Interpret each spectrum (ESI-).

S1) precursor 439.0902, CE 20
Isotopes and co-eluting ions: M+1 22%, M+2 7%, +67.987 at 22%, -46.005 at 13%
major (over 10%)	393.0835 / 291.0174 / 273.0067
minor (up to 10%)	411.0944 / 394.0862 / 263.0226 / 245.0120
Losses from the precursor: CH2O2 to 393.0835. Tentative formulas, best first: C16H23O12S-, score 0.47. RT = 318 s

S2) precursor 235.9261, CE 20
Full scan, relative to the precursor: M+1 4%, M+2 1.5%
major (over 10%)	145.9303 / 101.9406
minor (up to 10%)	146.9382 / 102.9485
Likely inorganic or metal-containing ion. RT = 318 s

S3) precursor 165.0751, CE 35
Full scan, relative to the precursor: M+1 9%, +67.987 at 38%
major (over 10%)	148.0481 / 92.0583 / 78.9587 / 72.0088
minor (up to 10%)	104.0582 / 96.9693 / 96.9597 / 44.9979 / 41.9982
Losses from the precursor: NH3 to 148.0481. RT = 319 s

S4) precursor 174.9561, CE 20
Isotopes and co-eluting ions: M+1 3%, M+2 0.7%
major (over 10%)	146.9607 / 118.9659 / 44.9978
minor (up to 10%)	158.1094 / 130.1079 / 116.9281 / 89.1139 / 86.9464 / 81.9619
Likely inorganic or metal-containing ion. RT = 319 s

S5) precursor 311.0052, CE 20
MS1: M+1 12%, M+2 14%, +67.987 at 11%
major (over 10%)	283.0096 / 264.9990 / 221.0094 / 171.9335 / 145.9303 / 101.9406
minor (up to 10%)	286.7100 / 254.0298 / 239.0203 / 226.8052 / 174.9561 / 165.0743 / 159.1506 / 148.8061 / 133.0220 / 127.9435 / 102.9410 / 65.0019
Losses from the precursor: CO to 283.0096, CH2O2 to 264.9990. RT = 320 s

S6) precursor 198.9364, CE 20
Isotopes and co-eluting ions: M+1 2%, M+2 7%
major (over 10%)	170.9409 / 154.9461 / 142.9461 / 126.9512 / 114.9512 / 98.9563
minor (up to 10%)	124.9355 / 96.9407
Likely inorganic or metal-containing ion. RT = 320 s

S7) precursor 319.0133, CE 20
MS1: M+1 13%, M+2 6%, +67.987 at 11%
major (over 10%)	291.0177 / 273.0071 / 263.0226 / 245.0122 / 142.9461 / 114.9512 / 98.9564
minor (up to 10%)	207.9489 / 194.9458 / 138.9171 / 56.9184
Losses from the precursor: CO to 291.0177, CH2O2 to 273.0071, C2H2O3 to 245.0122. Tentative formulas, best first: C11H11O9S-, score 0.43. RT = 321 s

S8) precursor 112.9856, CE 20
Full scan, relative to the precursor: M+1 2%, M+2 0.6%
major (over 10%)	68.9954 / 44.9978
Likely Trifluoroacetic acid, O=C(O)C(F)(F)F (C2HF3O2, [M-H]-). Class: Carboxylic acids and derivatives. RT = 321 s.
Peak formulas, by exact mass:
m/z 68.9954 CF3-
Possible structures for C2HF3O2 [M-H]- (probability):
Trifluoroacetic acid, O=C(O)C(F)(F)F 0.81
not listed 0.19

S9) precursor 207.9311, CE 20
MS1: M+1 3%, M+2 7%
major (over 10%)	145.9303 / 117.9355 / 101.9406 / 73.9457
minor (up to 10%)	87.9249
Likely inorganic or metal-containing ion. RT = 322 s

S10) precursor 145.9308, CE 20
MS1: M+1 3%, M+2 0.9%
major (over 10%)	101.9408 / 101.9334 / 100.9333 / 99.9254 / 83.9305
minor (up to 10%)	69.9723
Likely inorganic or metal-containing ion. RT = 322 s

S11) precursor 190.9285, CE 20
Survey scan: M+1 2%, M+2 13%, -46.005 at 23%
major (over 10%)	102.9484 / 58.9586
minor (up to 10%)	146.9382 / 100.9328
Likely inorganic or metal-containing ion. RT = 322 s

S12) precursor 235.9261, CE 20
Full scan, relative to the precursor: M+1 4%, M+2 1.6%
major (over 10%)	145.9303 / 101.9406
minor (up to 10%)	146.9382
Likely inorganic or metal-containing ion. RT = 323 s

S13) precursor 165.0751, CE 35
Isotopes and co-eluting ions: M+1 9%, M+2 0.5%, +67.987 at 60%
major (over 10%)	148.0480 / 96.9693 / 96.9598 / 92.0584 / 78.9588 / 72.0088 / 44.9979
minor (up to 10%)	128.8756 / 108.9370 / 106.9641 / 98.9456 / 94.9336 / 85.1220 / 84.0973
Losses from the precursor: NH3 to 148.0480. RT = 323 s

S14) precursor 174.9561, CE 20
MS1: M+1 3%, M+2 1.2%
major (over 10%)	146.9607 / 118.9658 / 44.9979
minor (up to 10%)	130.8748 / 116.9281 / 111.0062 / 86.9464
Likely inorganic or metal-containing ion. RT = 324 s

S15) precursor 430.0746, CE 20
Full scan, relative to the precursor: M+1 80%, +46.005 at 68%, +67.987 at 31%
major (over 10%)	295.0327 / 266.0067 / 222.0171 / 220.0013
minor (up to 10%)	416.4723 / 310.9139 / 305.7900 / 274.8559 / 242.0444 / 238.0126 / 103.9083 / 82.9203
Not annotated. RT = 324 s

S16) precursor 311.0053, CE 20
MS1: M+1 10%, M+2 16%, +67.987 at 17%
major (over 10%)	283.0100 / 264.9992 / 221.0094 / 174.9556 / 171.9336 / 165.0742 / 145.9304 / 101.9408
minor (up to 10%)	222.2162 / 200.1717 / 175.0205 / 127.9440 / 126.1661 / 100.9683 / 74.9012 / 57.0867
Losses from the precursor: CO to 283.0100, CH2O2 to 264.9992. RT = 325 s

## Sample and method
Organism or sample type: Homo sapiens
MS platform: Thermo Orbitrap Fusion Lumos Tribrid
Preparation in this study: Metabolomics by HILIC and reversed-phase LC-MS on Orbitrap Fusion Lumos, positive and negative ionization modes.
Sample metadata: treatment: rapamycin (mTOR inhibitor); health: leukemia, short-term responder to CD19 CAR T therapy; method: reversed-phase negative mode; material: CAR-T cells; outcome: Short term responders
Project: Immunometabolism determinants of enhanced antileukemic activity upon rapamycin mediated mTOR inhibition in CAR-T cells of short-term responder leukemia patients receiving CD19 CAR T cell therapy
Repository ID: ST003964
